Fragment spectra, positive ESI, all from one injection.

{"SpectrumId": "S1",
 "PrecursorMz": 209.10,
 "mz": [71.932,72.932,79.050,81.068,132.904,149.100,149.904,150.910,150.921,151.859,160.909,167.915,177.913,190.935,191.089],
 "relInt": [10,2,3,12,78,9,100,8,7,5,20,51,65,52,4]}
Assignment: Likely inorganic or metal-containing ion. tR 11.2 min.

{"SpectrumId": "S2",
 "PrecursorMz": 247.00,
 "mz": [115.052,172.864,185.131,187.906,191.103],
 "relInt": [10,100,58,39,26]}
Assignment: Likely inorganic or metal-containing ion. A better scan would help confirm this. tR 11.2 min.

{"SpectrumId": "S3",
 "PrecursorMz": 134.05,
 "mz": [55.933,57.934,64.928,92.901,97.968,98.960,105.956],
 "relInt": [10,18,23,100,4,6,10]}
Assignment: Likely inorganic or metal-containing ion. tR 11.2 min.

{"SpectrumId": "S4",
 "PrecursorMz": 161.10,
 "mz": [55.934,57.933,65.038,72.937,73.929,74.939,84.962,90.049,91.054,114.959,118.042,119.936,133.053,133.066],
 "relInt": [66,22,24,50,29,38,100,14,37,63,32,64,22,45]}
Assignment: Likely inorganic or metal-containing ion. tR 11.2 min.

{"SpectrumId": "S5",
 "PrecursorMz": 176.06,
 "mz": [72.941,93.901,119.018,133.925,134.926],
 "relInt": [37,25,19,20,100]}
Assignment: Likely inorganic or metal-containing ion. A better scan would help confirm this. tR 11.2 min.

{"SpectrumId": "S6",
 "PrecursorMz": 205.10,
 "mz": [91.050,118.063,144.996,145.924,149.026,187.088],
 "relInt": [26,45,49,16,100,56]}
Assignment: Likely inorganic or metal-containing ion. A better scan would help confirm this. tR 11.2 min.

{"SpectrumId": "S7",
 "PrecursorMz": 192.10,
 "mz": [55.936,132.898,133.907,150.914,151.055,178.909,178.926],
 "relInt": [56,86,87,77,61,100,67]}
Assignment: Likely inorganic or metal-containing ion. A better scan would help confirm this. tR 11.2 min.

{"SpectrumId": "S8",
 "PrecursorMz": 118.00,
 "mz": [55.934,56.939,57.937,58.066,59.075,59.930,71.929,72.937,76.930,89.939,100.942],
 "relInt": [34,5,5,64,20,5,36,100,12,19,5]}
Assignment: Likely inorganic or metal-containing ion. tR 11.2 min.

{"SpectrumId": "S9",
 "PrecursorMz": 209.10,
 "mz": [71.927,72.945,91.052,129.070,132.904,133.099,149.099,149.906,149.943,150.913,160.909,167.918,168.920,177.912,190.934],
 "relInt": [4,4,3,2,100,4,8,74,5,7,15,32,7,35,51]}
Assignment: Likely inorganic or metal-containing ion. tR 11.2 min.

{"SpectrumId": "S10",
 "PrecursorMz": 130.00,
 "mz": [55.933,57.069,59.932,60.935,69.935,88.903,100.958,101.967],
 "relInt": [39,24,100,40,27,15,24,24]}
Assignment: Likely inorganic or metal-containing ion. tR 11.2 min.

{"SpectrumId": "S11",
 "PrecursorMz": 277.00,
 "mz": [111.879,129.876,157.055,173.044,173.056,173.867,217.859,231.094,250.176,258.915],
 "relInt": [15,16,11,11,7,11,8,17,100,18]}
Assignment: Likely inorganic or metal-containing ion. A better scan would help confirm this. The spectrum may be mixed. tR 11.2 min.

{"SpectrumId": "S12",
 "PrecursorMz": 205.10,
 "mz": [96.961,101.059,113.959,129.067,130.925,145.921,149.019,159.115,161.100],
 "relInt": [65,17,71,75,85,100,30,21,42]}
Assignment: Likely inorganic or metal-containing ion. A better scan would help confirm this. tR 11.2 min.

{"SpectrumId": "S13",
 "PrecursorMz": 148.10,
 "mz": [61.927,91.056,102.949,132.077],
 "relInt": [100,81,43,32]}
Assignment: Likely inorganic or metal-containing ion. A better scan would help confirm this. tR 11.3 min.

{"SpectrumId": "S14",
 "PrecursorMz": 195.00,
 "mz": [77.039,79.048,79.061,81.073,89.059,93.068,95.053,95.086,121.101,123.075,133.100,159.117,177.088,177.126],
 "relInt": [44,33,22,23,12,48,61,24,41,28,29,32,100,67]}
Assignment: No confident formula. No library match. tR 11.2 min.

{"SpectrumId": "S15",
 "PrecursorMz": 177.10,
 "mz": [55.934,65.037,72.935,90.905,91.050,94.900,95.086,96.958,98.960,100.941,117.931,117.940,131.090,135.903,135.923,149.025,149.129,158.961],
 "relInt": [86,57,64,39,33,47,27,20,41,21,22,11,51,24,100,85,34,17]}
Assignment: No confident formula. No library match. tR 11.2 min.

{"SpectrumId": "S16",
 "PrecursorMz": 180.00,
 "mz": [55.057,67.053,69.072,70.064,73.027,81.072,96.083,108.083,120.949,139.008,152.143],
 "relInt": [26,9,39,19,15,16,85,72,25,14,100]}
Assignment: Likely inorganic or metal-containing ion. A better scan would help confirm this. tR 11.2 min.

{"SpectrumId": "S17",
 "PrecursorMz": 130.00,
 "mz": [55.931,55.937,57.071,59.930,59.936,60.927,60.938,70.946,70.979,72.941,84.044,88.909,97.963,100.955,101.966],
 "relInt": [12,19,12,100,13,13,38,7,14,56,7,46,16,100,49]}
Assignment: Likely inorganic or metal-containing ion. tR 11.2 min.

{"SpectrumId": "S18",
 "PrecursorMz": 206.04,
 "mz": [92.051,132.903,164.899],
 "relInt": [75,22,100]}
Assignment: Likely inorganic or metal-containing ion. A better scan would help confirm this. tR 11.3 min.

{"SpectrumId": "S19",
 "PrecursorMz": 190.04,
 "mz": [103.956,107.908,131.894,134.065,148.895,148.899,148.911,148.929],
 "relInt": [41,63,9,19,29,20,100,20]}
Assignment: Likely inorganic or metal-containing ion. A better scan would help confirm this. tR 11.2 min.

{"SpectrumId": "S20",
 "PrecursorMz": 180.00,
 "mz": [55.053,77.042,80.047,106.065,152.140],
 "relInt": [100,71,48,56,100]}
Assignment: Likely inorganic or metal-containing ion. A better scan would help confirm this. tR 11.2 min.

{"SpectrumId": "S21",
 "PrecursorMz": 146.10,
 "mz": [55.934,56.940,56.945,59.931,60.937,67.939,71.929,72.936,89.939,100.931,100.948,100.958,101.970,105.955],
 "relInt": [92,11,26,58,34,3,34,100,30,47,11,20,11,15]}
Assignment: Likely inorganic or metal-containing ion. tR 11.2 min.

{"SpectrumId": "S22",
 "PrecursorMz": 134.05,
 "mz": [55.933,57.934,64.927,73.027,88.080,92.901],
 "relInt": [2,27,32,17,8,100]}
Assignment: Likely inorganic or metal-containing ion. tR 11.3 min.

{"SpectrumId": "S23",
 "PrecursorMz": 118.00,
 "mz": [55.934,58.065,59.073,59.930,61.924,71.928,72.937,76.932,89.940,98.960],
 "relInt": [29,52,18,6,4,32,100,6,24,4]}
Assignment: Likely inorganic or metal-containing ion. tR 11.2 min.

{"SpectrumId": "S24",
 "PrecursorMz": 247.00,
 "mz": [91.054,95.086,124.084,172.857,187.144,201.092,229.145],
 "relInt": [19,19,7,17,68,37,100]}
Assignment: Likely inorganic or metal-containing ion. A better scan would help confirm this. tR 11.2 min.

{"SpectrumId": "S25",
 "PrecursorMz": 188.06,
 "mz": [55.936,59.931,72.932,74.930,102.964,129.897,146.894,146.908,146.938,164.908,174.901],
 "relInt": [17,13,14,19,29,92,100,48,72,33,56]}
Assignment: Likely inorganic or metal-containing ion. tR 11.2 min.

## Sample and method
Species: Mus musculus
Acquired on: ABI Sciex 5600 TripleTOF
Preparation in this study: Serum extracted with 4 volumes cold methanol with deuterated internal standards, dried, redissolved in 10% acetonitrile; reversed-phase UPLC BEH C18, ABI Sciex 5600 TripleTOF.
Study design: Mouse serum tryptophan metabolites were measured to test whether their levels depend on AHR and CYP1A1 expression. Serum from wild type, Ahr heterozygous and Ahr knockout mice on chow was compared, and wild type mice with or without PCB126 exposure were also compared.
This injection: genotype: wild type; treatment: PCB126; material: serum; chromatography: Reversed phase; ACQUITY UPLC BEH C18 (100 x 2.1mm,1.7um)
Data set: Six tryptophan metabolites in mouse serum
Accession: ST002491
